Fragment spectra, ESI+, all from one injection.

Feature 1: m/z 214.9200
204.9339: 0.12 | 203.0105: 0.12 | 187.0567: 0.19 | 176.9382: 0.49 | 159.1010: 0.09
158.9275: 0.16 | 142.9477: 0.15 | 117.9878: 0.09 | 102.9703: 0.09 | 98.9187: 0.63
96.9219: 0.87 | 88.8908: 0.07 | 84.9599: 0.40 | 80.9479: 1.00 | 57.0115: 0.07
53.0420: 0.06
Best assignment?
Likely inorganic or metal-containing ion. (p = 0.80). It comes off at 0.2 min.

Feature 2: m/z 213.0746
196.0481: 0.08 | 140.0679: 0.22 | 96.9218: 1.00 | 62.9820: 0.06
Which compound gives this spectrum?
The ion is C6H14KN4O2+. This ion alone may not settle the call. Much of the strong signal is not assigned to this ion. It comes off at 0.3 min.

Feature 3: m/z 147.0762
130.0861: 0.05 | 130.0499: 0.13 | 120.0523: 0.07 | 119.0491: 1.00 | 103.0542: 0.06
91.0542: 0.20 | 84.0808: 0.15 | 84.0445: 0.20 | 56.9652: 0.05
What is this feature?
The ion is C5H11N2O3+. Much of the strong signal is not assigned to this ion. It comes off at 0.5 min.

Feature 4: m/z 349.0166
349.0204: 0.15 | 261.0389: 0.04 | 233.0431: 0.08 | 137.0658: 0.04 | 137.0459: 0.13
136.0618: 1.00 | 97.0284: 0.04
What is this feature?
By mass alone: 137.0459 C5H5N4O+, 136.0618 C5H6N5+. Possible markers: 136.0618 (protonated adenine). It comes off at 0.5 min.

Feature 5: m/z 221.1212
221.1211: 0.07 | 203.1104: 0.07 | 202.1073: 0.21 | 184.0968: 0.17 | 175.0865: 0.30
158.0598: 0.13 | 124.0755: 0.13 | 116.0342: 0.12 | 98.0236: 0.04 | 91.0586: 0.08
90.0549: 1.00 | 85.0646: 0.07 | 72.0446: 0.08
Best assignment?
[M+H]+ of C9H17NO5, probably pantothenic acid, CC(C)(CO)C(O)C(=O)NCCC(=O)O. The selected precursor is its M+1 isotope peak. (p = 0.81). It comes off at 0.6 min.

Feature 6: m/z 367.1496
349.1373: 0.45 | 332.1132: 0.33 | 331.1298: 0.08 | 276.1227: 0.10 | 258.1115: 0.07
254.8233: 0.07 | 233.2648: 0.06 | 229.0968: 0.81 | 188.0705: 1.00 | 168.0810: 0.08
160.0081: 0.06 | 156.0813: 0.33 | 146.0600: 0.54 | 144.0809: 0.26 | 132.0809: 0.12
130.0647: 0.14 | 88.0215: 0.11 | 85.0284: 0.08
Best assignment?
Likely 1-beta-D-Glucopyranosyl-L-tryptophan, NC(Cc1cn(C2OC(CO)C(O)C(O)C2O)c2ccccc12)C(=O)O or a close isomer (C17H22N2O7, [M+H]+). (p = 0.85). It comes off at 0.8 min.
Possible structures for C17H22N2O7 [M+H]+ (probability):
Tryptophan 2-C-mannoside, NC(Cc1c(C2OC(CO)C(O)C(O)C2O)[nH]c2ccccc12)C(=O)O (0.30)
1-beta-D-Glucopyranosyl-L-tryptophan, NC(Cc1cn(C2OC(CO)C(O)C(O)C2O)c2ccccc12)C(=O)O (0.22)
O=C(O)C1Cc2c([nH]c3ccccc23)C(C(O)C(O)C(O)C(O)CO)N1 (0.03)
other (0.45)
Peaks:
85.0284 C4H5O2+
130.0647 C9H8N+
132.0809 C9H10N+
144.0809 C10H10N+
146.0600 C9H8NO+
156.0813 C11H10N+
168.0810 C12H10N+
188.0705 C11H10NO2+
229.0968 C13H13N2O2+
258.1115 C15H16NO3+
276.1227 C15H18NO4+ (loss of C2H5NO3)
331.1298 C17H19N2O5+ (loss of 2 H2O)
332.1132 C17H18NO6+ (loss of H2O + NH3)

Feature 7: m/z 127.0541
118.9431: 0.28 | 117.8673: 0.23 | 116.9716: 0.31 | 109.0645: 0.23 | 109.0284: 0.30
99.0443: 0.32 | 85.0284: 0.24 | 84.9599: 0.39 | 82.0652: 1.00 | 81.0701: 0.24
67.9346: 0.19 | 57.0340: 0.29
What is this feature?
Not annotated. It comes off at 0.9 min.

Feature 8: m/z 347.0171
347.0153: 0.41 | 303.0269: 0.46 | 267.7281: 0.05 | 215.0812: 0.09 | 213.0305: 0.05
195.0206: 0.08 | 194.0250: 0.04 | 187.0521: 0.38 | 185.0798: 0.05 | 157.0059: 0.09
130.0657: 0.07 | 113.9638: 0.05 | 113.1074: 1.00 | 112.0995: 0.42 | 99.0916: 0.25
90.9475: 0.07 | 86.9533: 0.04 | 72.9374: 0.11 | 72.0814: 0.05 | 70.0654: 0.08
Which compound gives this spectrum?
Probably not a sample metabolite as such: iron adduct ion, FeC10H15N2O8+. (p = 0.70). It comes off at 0.9 min.

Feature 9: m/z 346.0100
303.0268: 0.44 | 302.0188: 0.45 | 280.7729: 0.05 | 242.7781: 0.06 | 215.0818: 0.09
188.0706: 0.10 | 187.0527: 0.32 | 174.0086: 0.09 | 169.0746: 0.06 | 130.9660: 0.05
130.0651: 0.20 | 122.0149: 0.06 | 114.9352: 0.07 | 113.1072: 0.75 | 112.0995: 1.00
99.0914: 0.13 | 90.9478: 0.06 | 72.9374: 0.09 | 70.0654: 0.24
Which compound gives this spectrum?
Probably not a sample metabolite as such: iron adduct ion, FeC10H14N2O8+. (p = 0.61). It comes off at 0.9 min.

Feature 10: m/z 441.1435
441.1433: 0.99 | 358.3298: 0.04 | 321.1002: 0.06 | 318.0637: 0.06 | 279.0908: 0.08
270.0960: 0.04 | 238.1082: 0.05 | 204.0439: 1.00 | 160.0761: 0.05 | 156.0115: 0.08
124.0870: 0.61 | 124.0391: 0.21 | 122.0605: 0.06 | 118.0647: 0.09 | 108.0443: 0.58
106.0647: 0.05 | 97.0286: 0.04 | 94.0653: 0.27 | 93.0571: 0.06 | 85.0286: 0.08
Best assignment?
[M+H]+ of C18H24N4O7S, probably Cc1cc(C)nc(NS(=O)(=O)c2ccc(NC3OC(CO)C(O)C(O)C3O)cc2)n1. Likely class: Benzene and substituted derivatives. (p = 0.73). It comes off at 1.0 min.
Possible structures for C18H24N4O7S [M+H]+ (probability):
Cc1cc(C)nc(NS(=O)(=O)c2ccc(NC3OC(CO)C(O)C(O)C3O)cc2)n1 (0.73)
other (0.27)
Peaks:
85.0286 C4H5O2+
94.0653 C6H8N+
97.0286 C5H5O2+
106.0647 C7H8N+
108.0443 C6H6NO+
118.0647 C8H8N+
122.0605 C7H8NO+
124.0391 C6H6NO2+
124.0870 C6H10N3+ (*Nc1nc(C)cc(C)n1)
156.0115 C6H6NO2S+
160.0761 C10H10NO+
238.1082 C12H16NO4+
279.0908 C12H15N4O2S+ (*Nc1ccc(S(=O)(=O)Nc2nc(C)cc(C)n2)cc1)
318.0637 C12H16NO7S+ (*S(=O)(=O)c1ccc(NC2OC(CO)C(O)C(O)C2O)cc1)
441.1433 C18H25N4O7S+ (precursor)

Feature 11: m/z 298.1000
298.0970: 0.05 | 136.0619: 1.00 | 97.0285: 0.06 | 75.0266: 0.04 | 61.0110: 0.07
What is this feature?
By mass alone: 97.0285 C5H5O2+. It comes off at 1.0 min.

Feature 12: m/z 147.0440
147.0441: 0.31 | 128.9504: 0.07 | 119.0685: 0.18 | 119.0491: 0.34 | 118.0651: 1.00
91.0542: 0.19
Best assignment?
Tentative composition C9H7O2+. It comes off at 1.2 min.

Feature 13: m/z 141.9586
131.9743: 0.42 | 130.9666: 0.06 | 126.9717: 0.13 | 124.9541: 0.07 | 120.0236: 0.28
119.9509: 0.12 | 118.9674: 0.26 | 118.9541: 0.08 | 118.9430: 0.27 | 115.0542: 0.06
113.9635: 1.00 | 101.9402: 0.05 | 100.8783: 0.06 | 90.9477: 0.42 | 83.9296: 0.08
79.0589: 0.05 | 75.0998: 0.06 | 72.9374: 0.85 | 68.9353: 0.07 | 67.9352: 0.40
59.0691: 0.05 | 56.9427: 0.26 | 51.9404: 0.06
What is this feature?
Likely inorganic or metal-containing ion. (p = 0.80). It comes off at 1.3 min.

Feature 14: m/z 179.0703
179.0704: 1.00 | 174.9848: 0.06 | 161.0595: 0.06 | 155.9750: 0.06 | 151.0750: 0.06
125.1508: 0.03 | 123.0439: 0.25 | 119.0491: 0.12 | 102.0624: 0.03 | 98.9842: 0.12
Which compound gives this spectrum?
Ion C10H11O3+, likely [M+H]+ of C10H10O3; structure open. (p = 0.88). It comes off at 1.3 min.
Possible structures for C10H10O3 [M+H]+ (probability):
5,6-dihydroxy-2-methyl-2,3-dihydroinden-1-one, CC1Cc2cc(O)c(O)cc2C1=O (0.16)
3-(3,4-dihydroxyphenyl)-2-methylprop-2-enal, CC(C=O)=Cc1ccc(O)c(O)c1 (0.04)
6,7-dihydroxy-3,4-dihydro-2H-naphthalen-1-one, O=C1CCCc2cc(O)c(O)cc21 (0.03)
other (0.77)
Peaks:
119.0491 C8H7O+ (loss of C2H4O2)
123.0439 C7H7O2+ (loss of C3H4O)
151.0750 C9H11O2+ (loss of CO)
161.0595 C10H9O2+ (loss of H2O)
179.0704 C10H11O3+ (precursor)

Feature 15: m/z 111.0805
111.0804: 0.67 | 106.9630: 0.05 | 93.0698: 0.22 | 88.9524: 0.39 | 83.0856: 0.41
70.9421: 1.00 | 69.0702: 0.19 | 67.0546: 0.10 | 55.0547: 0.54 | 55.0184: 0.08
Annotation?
The ion is C7H11O+. It comes off at 1.6 min.

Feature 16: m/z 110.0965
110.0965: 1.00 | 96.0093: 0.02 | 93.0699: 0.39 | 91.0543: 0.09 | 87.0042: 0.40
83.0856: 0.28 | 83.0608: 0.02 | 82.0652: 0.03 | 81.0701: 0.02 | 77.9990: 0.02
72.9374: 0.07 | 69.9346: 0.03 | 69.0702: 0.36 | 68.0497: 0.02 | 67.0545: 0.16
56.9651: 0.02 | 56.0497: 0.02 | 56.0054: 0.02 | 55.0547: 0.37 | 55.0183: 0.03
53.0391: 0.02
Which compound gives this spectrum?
The ion is C7H12N+. (p = 1.00). It comes off at 1.6 min.
Peaks:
53.0391 C4H5+ (loss of C3H7N)
55.0547 C4H7+ (loss of C3H5N)
56.0497 C3H6N+ (loss of C4H6)
67.0545 C5H7+ (loss of C2H5N)
68.0497 C4H6N+ (loss of C3H6)
69.0702 C5H9+ (loss of C2H3N)
81.0701 C6H9+ (loss of CH3N)
82.0652 C5H8N+ (loss of C2H4)
83.0856 C6H11+ (loss of HCN)
93.0699 C7H9+ (loss of NH3)
110.0965 C7H12N+ (precursor)

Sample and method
Source: Mus musculus
Acquired on: Q Exactive
Preparation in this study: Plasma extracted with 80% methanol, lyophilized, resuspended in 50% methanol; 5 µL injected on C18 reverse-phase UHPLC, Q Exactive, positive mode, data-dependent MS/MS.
Time: day 64
Material: blood plasma
Method: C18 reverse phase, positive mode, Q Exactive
Strain: C57BL/6N
Social defeat: yes
Latitude and longitude as deposited: 40.10 N, 107.25 W
Setting: chronic disruption of rhythms
Treatment: vehicle (borate-buffered saline)
Dataset: ONR Primary - plasma
